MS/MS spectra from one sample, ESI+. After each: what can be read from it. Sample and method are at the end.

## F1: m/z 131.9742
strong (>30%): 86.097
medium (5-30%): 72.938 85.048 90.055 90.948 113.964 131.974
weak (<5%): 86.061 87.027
Likely iron adduct ion: FeC2H6NO2+. The spectrum may be mixed. Eluted at 2.3 min. Energy setting: 30.

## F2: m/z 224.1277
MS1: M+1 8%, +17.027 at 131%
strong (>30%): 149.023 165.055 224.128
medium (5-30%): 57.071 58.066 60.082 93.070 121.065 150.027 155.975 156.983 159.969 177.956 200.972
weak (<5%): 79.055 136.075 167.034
Tentative composition C12H18NO3+. Eluted at 2.3 min. Energy setting: 30.

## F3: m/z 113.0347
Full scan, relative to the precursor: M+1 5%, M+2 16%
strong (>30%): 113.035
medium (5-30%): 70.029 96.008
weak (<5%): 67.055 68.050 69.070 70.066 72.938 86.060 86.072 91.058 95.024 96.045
[M+H]+ of C4H4N2O2; best candidate, uncertain: Uracil, O=c1cc[nH]c(=O)[nH]1. Eluted at 2.3 min. Energy setting: 30.
Chance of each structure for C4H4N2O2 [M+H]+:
- 55% Uracil, O=c1cc[nH]c(=O)[nH]1
- 45% none of these
Assigned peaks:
- 113.035 precursor
- 96.008 C4H2NO2+ loss of NH3
- 95.024 C4H3N2O+ loss of H2O
- 70.029 C3H4NO+ loss of HNCO

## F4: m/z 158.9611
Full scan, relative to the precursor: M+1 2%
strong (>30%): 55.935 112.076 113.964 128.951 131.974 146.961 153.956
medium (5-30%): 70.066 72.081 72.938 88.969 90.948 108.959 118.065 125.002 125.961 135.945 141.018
Reads as inorganic or metal-containing ion. Eluted at 2.3 min. Energy setting: 30.

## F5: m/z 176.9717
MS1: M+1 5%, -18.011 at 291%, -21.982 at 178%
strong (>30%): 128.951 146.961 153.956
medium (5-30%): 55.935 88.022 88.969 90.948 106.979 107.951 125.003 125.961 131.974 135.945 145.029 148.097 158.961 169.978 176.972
Reads as inorganic or metal-containing ion. Eluted at 2.3 min. Energy setting: 30.

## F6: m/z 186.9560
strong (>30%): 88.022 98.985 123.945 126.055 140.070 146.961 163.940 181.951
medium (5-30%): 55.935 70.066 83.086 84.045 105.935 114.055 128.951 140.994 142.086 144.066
Likely iron adduct ion: FeC4H5NO4+. The spectrum may be mixed. Eluted at 2.3 min. Energy setting: 30.

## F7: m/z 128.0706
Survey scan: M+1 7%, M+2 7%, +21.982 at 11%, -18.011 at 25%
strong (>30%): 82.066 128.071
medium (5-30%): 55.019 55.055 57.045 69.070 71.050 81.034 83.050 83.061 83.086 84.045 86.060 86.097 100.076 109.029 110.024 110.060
Tentative composition C6H10NO2+. Eluted at 2.3 min. Energy setting: 30.
Assigned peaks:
- 128.071 precursor
- 110.060 C6H8NO+ loss of H2O
- 100.076 C5H10NO+ loss of CO
- 86.060 C4H8NO+ loss of C2H2O
- 84.045 C4H6NO+ loss of C2H4O
- 83.050 C5H7O+ loss of CH3NO
- 82.066 C5H8N+ loss of CH2O2
- 81.034 C5H5O+ loss of CH5NO
- 71.050 C4H7O+ loss of C2H3NO
- 69.070 C5H9+ loss of CHNO2
- 55.055 C4H7+ loss of C2H3NO2
- 55.019 C3H3O+ loss of C3H7NO

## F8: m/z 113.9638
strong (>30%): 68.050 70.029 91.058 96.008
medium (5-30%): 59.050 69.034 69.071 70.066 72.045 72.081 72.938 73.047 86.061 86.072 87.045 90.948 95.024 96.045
Not annotated. The spectrum may be mixed. Eluted at 2.3 min. Energy setting: 30.

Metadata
Source: Mus musculus
MS platform: Thermo Q Exactive Orbitrap
Sample metadata: method: positive mode; strain: C57BL/6; material: kidney; treatment: unilateral ischemia-reperfusion (UIR); time: day 21 after surgery; chromatography: Reversed phase; ACQUITY UPLC® HSS T3 column
Title: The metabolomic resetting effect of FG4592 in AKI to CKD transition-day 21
